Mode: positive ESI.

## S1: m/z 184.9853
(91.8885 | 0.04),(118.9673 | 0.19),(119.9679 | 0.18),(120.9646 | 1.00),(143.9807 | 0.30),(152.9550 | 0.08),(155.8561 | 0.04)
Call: Likely inorganic or metal-containing ion. Estimated probability 0.80. Observed at 691 s.

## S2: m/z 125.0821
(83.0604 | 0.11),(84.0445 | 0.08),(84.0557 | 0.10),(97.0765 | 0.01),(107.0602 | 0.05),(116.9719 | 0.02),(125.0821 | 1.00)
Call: Low-mass fragments fit 97.0765 C5H9N2+, 84.0557 C3H6N3+, 84.0445 C4H6NO+, 83.0604 C4H7N2+. No confident formula. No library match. Observed at 700 s.

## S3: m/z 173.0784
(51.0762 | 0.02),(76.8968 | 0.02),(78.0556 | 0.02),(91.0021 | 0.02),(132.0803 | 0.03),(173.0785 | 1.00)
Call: Likely inorganic or metal-containing ion. A better scan would help confirm this. Estimated probability 0.73. Observed at 700 s.

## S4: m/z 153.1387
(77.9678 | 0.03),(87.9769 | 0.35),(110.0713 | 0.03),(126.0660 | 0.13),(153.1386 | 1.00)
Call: Tentative composition C9H17N2+. A better scan would help confirm this. Observed at 701 s.

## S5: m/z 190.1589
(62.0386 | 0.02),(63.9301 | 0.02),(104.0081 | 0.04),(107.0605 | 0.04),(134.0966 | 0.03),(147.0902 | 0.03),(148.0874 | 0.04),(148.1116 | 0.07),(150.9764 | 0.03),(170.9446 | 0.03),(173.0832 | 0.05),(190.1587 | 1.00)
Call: Tentative composition C13H20N+. Observed at 701 s.

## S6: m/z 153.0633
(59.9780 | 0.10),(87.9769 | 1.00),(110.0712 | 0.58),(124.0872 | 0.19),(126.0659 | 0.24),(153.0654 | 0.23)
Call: No confident formula. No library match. Observed at 702 s.

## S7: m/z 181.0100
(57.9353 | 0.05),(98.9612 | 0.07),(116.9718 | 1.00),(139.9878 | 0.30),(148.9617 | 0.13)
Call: Likely inorganic or metal-containing ion. Estimated probability 0.80. Observed at 702 s.

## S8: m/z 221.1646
(68.0934 | 0.04),(87.9771 | 0.06),(156.9688 | 0.07),(162.1281 | 0.17) C11H16N+ (loss of C2H5NO),(221.1650 | 1.00) precursor
Call: Ion C13H21N2O+, likely [M+H]+ of C13H20N2O; structure open. Estimated probability 0.85. Observed at 703 s.
Candidates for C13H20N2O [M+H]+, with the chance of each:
  CC(=O)NCCCCNCc1ccccc1 (in silico): 0.15
  3-(1-phenylpropan-2-ylamino)butanamide, CC(CC(N)=O)NC(C)Cc1ccccc1: 0.10
  other: 0.75

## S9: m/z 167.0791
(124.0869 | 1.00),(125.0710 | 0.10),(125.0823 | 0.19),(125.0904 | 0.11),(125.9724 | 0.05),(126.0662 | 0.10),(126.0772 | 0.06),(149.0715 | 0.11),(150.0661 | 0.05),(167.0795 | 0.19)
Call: Low-mass fragments fit 126.0662 C5H8N3O+, 125.0823 C5H9N4+, 125.0710 C6H9N2O+. No confident formula. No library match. Observed at 703 s.

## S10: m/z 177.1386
(134.0963 | 0.53) C9H12N+ (loss of C2H5N),(135.0910 | 0.07) C8H11N2+ (loss of C3H6),(136.0863 | 0.07),(136.1111 | 0.02) C9H14N+ (loss of C2H3N),(150.1022 | 0.03),(177.1378 | 1.00) precursor
Call: Ion C11H17N2+, likely [M+H]+ of C11H16N2; structure open. Estimated probability 0.75. Observed at 703 s.
Candidates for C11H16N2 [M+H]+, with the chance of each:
  1-(3-Methylphenyl)piperazine, Cc1cccc(N2CCNCC2)c1: 0.27
  1-(4-methylphenyl)piperazine, Cc1ccc(N2CCNCC2)cc1: 0.04
  other: 0.69

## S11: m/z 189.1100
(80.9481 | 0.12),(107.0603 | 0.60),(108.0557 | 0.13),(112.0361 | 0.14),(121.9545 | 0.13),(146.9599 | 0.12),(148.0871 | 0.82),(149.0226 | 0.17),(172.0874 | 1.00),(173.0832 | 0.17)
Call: Low-mass fragments fit 108.0557 C5H6N3+, 107.0603 C6H7N2+. No confident formula. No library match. Observed at 704 s.

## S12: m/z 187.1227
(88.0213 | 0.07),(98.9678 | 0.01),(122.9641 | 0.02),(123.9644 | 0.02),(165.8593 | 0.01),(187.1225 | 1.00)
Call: Tentative composition C12H15N2+. This ion alone may not settle the call. Observed at 705 s.

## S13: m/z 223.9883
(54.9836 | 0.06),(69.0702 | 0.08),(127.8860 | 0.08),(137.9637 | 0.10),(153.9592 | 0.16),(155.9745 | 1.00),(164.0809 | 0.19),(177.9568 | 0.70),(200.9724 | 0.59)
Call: Likely inorganic or metal-containing ion. Estimated probability 0.80. Observed at 705 s.

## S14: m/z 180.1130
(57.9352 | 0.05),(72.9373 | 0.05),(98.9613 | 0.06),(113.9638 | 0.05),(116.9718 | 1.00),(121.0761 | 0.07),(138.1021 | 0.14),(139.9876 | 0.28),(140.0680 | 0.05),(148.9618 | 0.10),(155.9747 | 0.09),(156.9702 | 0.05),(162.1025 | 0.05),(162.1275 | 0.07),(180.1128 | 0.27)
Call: Tentative composition C9H14N3O+. A better scan would help confirm this. Much of the strong signal is not assigned to this ion. Observed at 705 s.

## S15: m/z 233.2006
(83.8838 | 0.03),(100.0879 | 0.03),(104.0079 | 0.04),(134.0968 | 0.04) C9H12N+ (loss of C6H13N),(137.8536 | 0.03),(142.8298 | 0.04),(148.0845 | 0.06),(148.1120 | 0.13) C10H14N+ (loss of C5H11N),(162.1283 | 0.13) C11H16N+ (loss of C4H9N),(174.1044 | 0.03),(174.1277 | 0.14) C12H16N+ (loss of C3H9N),(176.1431 | 0.12) C12H18N+ (loss of C3H7N),(190.1587 | 0.20) C13H20N+ (loss of C2H5N),(191.0928 | 0.05),(191.1295 | 0.03),(233.2009 | 1.00) precursor
Call: Ion C15H25N2+, likely [M+H]+ of C15H24N2; structure open. Estimated probability 0.83. Observed at 706 s.

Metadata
Sample origin: Rattus
Instrument: Q Exactive
Study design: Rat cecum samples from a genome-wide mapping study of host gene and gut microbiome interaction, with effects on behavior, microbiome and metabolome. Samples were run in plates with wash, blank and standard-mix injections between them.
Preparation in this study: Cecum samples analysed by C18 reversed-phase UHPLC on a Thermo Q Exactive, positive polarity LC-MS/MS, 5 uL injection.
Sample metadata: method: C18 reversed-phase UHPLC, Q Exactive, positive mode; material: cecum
Data set: SEED - Rat Cecum
